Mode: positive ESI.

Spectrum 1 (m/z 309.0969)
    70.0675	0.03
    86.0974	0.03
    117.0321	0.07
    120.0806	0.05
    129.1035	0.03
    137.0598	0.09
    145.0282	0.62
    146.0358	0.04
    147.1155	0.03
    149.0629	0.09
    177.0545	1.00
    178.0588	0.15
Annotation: Likely formula C15H16O7 ([M+H]+, ion C15H17O7+). Likely class: Cinnamic acids and derivatives. (p = 0.89). It comes off at 3.2 min.
Annotated peaks: 137.0598: C8H9O2+ | 145.0282: C9H5O2+ | 177.0545: C10H9O3+

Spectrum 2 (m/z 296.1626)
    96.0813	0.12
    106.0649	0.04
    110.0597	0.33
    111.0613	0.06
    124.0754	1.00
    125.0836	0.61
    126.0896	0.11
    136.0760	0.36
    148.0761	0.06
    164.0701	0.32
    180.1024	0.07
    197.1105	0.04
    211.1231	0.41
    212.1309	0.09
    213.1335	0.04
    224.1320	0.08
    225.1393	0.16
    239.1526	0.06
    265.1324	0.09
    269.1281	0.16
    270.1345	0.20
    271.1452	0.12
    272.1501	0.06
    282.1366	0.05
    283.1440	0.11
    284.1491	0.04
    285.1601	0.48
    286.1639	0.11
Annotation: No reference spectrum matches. Formula: undetermined. Low-mass fragments fit 136.0760 C8H10NO+, 124.0754 C7H10NO+, 96.0813 C6H10N+. It comes off at 4.3 min.

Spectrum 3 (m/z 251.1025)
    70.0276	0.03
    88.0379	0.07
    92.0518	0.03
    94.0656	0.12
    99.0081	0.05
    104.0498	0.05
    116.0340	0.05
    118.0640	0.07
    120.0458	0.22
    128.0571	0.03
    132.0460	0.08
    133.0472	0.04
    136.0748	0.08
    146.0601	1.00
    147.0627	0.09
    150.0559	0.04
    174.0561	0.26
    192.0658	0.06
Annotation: Likely formula C12H14N2O4 ([M+H]+, ion C12H15N2O4+). A better scan would help confirm this. (p = 0.89). It comes off at 3.1 min.
Annotated peaks: 94.0656: C6H8N+ | 99.0081: C4H3O3+ | 104.0498: C7H6N+ | 116.0340: C4H6NO3+ | 136.0748: C8H10NO+ | 146.0601: C9H8NO+ | 150.0559: C8H8NO2+ | 174.0561: C10H8NO2+ | 192.0658: C10H10NO3+
Chance of each structure for C12H14N2O4 [M+H]+: 2-acetamido-4-(2-aminophenyl)-4-oxobutanoic acid, CC(=O)NC(CC(=O)c1ccccc1N)C(=O)O: 15% | 4-(2-acetamidophenyl)-2-amino-4-oxobutanoic acid, CC(=O)Nc1ccccc1C(=O)CC(N)C(=O)O: 3% | not listed: 82%

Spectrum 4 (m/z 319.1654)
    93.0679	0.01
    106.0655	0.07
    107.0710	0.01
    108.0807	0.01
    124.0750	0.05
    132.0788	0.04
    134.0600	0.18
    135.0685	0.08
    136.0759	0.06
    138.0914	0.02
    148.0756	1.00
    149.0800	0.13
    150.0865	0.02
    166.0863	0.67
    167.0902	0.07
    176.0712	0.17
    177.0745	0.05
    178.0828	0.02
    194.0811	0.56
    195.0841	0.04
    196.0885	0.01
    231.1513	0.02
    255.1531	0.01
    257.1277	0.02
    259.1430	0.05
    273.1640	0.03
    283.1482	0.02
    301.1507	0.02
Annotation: Likely formula C17H22N2O4 ([M+H]+, ion C17H23N2O4+). (p = 0.88). It comes off at 4.0 min.
Annotated peaks: 106.0655: C7H8N+ | 124.0750: C7H10NO+ | 134.0600: C8H8NO+ | 136.0759: C8H10NO+ | 148.0756: C9H10NO+ | 166.0863: C9H12NO2+ | 176.0712: C10H10NO2+ | 194.0811: C10H12NO3+

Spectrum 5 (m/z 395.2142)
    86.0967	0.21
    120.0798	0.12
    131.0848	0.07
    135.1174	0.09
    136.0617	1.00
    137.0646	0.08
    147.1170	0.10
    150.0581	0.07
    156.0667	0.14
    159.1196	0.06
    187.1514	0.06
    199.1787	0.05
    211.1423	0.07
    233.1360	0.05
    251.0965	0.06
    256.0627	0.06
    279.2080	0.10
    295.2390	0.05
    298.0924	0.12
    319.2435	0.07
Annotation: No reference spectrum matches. Formula: undetermined. Low-mass fragments fit 147.1170 C11H15+, 136.0617 C5H6N5+, 135.1174 C10H15+, 86.0967 C5H12N+. It comes off at 3.8 min.

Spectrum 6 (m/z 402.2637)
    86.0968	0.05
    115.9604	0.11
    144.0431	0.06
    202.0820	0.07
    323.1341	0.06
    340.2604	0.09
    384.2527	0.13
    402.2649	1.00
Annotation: Ion formula probably C24H36NO4+. It comes off at 3.7 min.

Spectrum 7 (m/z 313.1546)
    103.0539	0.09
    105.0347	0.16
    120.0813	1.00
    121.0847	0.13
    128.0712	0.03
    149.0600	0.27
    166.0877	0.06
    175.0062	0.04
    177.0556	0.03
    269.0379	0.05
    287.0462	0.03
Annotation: [M+H]+ of C18H20N2O3; a weak lead is Phe-Phe, NC(Cc1ccccc1)C(=O)NC(Cc1ccccc1)C(=O)O or something close to it. Likely class: Carboxylic acids and derivatives. (p = 0.64). It comes off at 3.4 min.
Annotated peaks: 103.0539: C8H7+ | 120.0813: C8H10N+ | 149.0600: C9H9O2+
Chance of each structure for C18H20N2O3 [M+H]+: Phe-Phe, NC(Cc1ccccc1)C(=O)NC(Cc1ccccc1)C(=O)O: 64% | NC(Cc1ccccc1)C(=O)NCCOC(=O)c1ccccc1 (in silico): 4% | not listed: 32%

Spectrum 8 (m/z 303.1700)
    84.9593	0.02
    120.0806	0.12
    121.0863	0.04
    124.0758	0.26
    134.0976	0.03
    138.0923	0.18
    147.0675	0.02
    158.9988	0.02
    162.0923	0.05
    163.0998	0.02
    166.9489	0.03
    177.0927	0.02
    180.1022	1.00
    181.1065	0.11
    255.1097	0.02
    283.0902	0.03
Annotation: Ion formula probably C17H23N2O3+. (p = 0.53). It comes off at 4.0 min.
Annotated peaks: 120.0806: C8H10N+ | 124.0758: C7H10NO+ | 138.0923: C8H12NO+ | 162.0923: C10H12NO+ | 180.1022: C10H14NO2+

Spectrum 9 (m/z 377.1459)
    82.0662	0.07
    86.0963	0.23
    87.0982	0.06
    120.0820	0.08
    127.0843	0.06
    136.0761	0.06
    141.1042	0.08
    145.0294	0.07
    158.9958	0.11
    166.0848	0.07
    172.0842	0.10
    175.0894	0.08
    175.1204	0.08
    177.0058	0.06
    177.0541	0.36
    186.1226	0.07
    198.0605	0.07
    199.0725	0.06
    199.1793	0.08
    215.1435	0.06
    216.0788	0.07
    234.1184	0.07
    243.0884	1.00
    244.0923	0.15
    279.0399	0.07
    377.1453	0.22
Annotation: Tentatively Riboflavin, Cc1cc2nc3c(=O)[nH]c(=O)nc-3n(CC(O)C(O)C(O)CO)c2cc1C (C17H20N4O6, [M+H]+). Likely class: Pteridines and derivatives. (p = 0.58). It comes off at 3.1 min.
Annotated peaks: 86.0963: C5H12N+ | 136.0761: C8H10NO+ | 145.0294: C9H5O2+ | 177.0541: C10H9O3+ | 215.1435: C15H19O+ | 243.0884: C12H11N4O2+ | 377.1453: C17H21N4O6+ precursor
Chance of each structure for C17H20N4O6 [M+H]+: Riboflavin, Cc1cc2nc3c(=O)[nH]c(=O)nc-3n(CC(O)C(O)C(O)CO)c2cc1C: 58% | Cc1ccc2c(nc3c(=O)[nH]c(=O)nc-3n2CC(O)C(O)C(O)CO)c1C: 7% | not listed: 35%

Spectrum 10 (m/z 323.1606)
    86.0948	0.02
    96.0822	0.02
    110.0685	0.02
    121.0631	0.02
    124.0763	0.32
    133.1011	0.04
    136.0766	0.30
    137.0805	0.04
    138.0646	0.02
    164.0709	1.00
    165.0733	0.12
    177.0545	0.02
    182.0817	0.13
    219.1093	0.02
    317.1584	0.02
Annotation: Ion formula probably C16H23N2O5+. (p = 0.51). It comes off at 3.4 min.
Annotated peaks: 124.0763: C7H10NO+ | 133.1011: C10H13+ | 136.0766: C8H10NO+ | 164.0709: C9H10NO2+ | 182.0817: C9H12NO3+

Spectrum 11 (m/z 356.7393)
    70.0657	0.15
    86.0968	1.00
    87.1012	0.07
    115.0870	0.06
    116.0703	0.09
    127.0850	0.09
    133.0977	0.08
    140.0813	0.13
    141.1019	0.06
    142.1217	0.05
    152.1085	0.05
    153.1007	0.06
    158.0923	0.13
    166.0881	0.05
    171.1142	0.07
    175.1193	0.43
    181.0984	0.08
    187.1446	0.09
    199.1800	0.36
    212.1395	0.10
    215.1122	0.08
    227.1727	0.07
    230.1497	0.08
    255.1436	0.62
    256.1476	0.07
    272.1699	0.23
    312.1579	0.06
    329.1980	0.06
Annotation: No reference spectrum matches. Formula: undetermined. Low-mass fragments fit 133.0977 C5H13N2O2+, 116.0703 C5H10NO2+, 115.0870 C5H11N2O+, 86.0968 C5H12N+, 70.0657 C4H8N+. It comes off at 3.2 min.

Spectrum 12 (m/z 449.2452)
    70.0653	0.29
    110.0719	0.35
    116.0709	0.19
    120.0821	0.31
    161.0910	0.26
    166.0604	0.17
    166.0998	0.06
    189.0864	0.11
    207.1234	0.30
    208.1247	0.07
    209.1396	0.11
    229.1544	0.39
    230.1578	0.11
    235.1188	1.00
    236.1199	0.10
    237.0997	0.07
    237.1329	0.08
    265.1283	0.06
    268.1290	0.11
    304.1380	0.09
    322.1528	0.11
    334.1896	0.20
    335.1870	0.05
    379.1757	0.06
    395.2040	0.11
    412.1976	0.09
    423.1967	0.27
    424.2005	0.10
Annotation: Likely magnesium adduct ion: MgC17H37N4O8+. (p = 0.81). It comes off at 3.7 min.

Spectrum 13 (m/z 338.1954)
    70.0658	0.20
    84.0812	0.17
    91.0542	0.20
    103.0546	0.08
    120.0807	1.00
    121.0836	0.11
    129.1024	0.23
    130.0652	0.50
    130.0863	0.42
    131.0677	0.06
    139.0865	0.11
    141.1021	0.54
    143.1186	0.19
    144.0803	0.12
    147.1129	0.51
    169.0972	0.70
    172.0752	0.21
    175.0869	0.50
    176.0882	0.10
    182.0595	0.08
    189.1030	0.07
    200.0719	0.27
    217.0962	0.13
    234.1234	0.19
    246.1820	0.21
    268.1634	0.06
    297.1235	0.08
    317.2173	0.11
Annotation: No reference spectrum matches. Formula: undetermined. Low-mass fragments fit 147.1129 C6H15N2O2+, 144.0803 C10H10N+, 143.1186 C7H15N2O+, 141.1021 C7H13N2O+, 139.0865 C7H11N2O+, 130.0863 C6H12NO2+, 130.0652 C9H8N+, 129.1024 C6H13N2O+, 120.0807 C8H10N+, 103.0546 C8H7+, 91.0542 C7H7+, 84.0812 C5H10N+. It comes off at 2.9 min.

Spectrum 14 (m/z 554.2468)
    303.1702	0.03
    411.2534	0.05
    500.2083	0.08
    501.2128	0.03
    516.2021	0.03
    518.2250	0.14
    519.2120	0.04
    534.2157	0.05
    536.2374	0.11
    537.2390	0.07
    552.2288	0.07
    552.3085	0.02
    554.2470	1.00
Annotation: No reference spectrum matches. Formula: undetermined. Mass differences fit H2O to 536.2374, 2 H2O to 518.2250. It comes off at 4.1 min.

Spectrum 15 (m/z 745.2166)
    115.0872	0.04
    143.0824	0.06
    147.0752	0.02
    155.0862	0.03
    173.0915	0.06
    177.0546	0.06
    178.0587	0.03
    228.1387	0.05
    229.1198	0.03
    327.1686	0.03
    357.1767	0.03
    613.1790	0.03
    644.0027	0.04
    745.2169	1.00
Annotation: Ion formula probably C30H42NaO20+. A better scan would help confirm this. It comes off at 3.1 min.

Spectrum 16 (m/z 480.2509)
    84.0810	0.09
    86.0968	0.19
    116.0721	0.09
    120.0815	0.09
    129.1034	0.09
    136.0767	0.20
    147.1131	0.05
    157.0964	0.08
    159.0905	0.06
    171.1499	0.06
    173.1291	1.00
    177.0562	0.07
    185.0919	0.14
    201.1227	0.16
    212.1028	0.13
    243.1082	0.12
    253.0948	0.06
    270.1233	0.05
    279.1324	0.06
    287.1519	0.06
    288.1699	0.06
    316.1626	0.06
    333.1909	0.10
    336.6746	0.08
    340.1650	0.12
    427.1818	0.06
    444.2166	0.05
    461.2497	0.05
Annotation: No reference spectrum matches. Formula: undetermined. Low-mass fragments fit 173.1291 C8H17N2O2+, 171.1499 C9H19N2O+, 147.1131 C6H15N2O2+, 120.0815 C8H10N+, 86.0968 C5H12N+, 84.0810 C5H10N+. It comes off at 3.1 min.

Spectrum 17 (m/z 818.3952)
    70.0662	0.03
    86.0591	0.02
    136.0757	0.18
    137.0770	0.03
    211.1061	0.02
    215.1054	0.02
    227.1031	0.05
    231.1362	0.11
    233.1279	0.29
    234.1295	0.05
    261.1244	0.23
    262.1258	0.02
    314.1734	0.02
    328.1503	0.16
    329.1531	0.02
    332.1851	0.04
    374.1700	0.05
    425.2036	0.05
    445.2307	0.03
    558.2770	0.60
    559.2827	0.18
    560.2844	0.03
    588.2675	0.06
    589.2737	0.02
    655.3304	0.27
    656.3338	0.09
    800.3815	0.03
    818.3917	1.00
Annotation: Ion formula probably C38H56N7O13+. (p = 0.64). It comes off at 2.9 min.
Annotated peaks: 136.0757: C8H10NO+ | 227.1031: C10H15N2O4+ | 231.1362: C11H15N6+ | 233.1279: C13H17N2O2+ | 261.1244: C14H17N2O3+ | 314.1734: C15H20N7O+ | 328.1503: C14H22N3O6+ | 332.1851: C19H26NO4+ | 445.2307: C19H33N4O8+ | 558.2770: C24H40N5O10+ | 655.3304: C29H47N6O11+ | 800.3815: C38H54N7O12+ | 818.3917: C38H56N7O13+ precursor

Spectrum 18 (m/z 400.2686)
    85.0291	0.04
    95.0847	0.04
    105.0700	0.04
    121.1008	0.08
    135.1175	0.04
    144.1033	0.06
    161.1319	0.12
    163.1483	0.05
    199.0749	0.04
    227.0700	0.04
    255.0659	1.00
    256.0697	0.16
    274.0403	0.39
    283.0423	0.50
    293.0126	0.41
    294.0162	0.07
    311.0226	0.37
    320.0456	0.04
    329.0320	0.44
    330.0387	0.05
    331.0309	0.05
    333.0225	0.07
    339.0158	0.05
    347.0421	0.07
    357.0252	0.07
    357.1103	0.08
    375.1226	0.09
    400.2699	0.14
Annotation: Composition C21H38NO6+; not identified further. A better scan would help confirm this. Some main peaks are unassigned, so the spectrum may be mixed. It comes off at 4.1 min.

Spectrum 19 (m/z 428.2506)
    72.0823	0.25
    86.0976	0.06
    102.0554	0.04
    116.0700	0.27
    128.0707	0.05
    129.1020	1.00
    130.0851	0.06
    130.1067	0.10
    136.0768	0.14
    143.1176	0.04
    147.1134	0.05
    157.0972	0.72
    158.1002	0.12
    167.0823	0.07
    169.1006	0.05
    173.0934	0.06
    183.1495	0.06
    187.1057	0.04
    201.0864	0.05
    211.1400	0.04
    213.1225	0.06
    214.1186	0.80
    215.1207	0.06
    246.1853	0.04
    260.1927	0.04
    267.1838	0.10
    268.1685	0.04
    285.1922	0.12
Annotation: [M+H]+ of C19H33N5O6; a weak lead is CC(C)C(NC(=O)CN)C(=O)NCC(=O)NC(C(=O)N1CCCC1C(=O)O)C(C)C or something close to it. Likely class: Polypeptides. (p = 0.59). It comes off at 3.0 min.
Annotated peaks: 116.0700: C5H10NO2+ | 128.0707: C6H10NO2+ | 129.1020: C6H13N2O+ | 147.1134: C6H15N2O2+ | 157.0972: C7H13N2O2+ | 167.0823: C8H11N2O2+ | 169.1006: C13H13+ | 183.1495: C10H19N2O+ | 201.0864: C8H13N2O4+ | 214.1186: C9H16N3O3+ | 285.1922: C13H25N4O3+
Chance of each structure for C19H33N5O6 [M+H]+: CC(C)C(NC(=O)CN)C(=O)NCC(=O)NC(C(=O)N1CCCC1C(=O)O)C(C)C: 59% | not listed: 41%

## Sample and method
Organism: Acinonyx jubatus
Acquired on: maXis
Material: feces
Treatment: beef-only diet
Extract: 50% methanol
Method: C18 UHPLC, maXis Q-TOF, positive mode
Study: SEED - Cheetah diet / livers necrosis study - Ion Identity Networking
